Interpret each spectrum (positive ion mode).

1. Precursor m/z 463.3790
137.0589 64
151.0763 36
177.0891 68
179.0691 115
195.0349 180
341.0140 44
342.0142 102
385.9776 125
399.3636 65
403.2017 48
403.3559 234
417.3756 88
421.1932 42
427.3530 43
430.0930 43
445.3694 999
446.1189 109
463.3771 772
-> Neutral losses: H2O to 445.3694. Tentative formulas, best first: C29H51O4+ (score 0.90, explains 36%). If right, neutral C29H50O4, [M+H]+. If C29H51O4+: fragment formulas: 445.3694 C29H49O3+, 417.3756 C28H49O2+, 403.3559 C27H47O2+, 399.3636 C28H47O+. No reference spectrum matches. tR 757 s.

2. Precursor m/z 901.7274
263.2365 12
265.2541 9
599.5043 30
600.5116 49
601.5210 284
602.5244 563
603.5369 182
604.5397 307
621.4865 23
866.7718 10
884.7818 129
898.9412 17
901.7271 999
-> Best ion formula, uncertain: C57H98NaO6+. The call may need more than this one scan. Confidence 0.66. tR 762 s.

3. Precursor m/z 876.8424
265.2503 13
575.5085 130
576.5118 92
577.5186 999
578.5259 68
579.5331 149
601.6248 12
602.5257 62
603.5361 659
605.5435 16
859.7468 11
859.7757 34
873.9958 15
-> C56H110NO5+; most likely C56H106O5 as [M+NH4]+. No structure assigned. Likely class: Glycerolipids. Confidence 0.90. tR 687 s.
Fragment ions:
577.5186: C37H69O4+
579.5331: C37H71O4+

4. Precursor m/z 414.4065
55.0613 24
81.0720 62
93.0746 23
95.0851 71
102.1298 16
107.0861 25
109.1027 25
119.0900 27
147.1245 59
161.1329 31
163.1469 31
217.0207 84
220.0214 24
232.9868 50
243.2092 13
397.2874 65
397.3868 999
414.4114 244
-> Fragments with one fitting formula: 147.1245 C5H15N4O+, 95.0851 C7H11+. No formula scored well. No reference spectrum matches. tR 649 s.

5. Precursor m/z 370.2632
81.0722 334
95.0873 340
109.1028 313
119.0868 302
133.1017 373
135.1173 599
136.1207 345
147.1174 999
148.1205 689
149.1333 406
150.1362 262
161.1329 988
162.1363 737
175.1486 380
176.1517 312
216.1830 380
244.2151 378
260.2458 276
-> Fragments with one fitting formula: 161.1329 C12H17+, 149.1333 C11H17+, 147.1174 C11H15+, 135.1173 C10H15+, 133.1017 C10H13+. No formula scored well. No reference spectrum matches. tR 657 s.

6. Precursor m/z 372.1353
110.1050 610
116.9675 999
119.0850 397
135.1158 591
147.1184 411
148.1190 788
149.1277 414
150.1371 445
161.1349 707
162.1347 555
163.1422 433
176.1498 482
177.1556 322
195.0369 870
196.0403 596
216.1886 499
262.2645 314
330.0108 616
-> Fragments with one fitting formula: 119.0850 C9H11+. No formula scored well. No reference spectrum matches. tR 632 s.

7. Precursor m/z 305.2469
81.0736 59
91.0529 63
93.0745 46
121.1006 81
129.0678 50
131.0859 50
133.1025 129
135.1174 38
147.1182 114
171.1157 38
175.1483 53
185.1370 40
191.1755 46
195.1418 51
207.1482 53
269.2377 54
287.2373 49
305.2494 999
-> Composition C20H33O2+; not identified further. tR 644 s.

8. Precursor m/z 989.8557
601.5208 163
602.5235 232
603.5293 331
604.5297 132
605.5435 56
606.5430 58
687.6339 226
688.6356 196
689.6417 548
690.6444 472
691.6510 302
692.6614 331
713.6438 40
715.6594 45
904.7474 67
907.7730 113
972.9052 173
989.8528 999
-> Best ion formula, uncertain: C63H114NaO6+. This ion alone may not settle the call. tR 680 s.

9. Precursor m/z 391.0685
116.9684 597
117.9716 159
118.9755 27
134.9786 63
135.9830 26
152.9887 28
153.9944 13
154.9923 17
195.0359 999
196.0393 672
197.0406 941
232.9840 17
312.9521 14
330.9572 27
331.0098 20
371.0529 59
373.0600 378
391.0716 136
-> The ion at 196.0393 would be the monomer if this is a proton-bound dimer. Tentative formulas, best first: C14H14F3N4O4S+ (score 0.23, explains 90%); C14H16N4NaO6S+ (score 0.12, explains 76%). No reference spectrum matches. tR 778 s.

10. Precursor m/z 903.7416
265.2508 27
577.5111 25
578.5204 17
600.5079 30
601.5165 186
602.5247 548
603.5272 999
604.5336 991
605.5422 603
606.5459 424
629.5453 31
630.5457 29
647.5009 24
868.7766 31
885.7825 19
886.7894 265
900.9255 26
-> Composition C57H100NaO6+; not identified further. This ion alone may not settle the call. tR 625 s.

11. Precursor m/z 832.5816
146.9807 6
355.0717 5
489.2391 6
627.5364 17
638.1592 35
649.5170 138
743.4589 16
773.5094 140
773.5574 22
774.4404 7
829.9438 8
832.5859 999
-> C46H84NNaO8P+; most likely C46H84NO8P as [M+Na]+. No structure assigned. Confidence 0.78. tR 707 s.
Fragment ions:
489.2391: C25H39NaO6P+
773.5094: C43H75NaO8P+ (C3H9N lost)
832.5859: C46H84NNaO8P+ precursor

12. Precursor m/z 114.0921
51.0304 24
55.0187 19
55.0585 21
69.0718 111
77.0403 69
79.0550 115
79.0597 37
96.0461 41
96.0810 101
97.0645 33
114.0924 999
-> Best ion formula, uncertain: C6H12NO+. The call may need more than this one scan. tR 699 s.

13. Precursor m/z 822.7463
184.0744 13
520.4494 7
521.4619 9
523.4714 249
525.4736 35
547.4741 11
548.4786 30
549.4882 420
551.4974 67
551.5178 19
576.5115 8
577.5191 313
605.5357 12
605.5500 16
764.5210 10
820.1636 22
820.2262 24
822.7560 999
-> Best ion formula, uncertain: C51H98NO6+. What was isolated is the M+2 isotope of that ion. Confidence 0.50. tR 713 s.

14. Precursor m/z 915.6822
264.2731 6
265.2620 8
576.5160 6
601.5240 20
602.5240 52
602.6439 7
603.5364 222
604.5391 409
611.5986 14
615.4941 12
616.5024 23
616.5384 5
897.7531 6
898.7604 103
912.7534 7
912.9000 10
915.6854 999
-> Likely siloxane background ion. This scan alone may not settle the call. Confidence 0.93. tR 598 s.

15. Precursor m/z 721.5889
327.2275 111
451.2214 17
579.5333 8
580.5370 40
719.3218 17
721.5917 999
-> Best ion formula, uncertain: C49H78NaO2+. This ion alone may not settle the call. tR 632 s.

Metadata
Source given for the study: Homo sapiens/Rattus norvegicus
Method: QTOF positive mode
Title: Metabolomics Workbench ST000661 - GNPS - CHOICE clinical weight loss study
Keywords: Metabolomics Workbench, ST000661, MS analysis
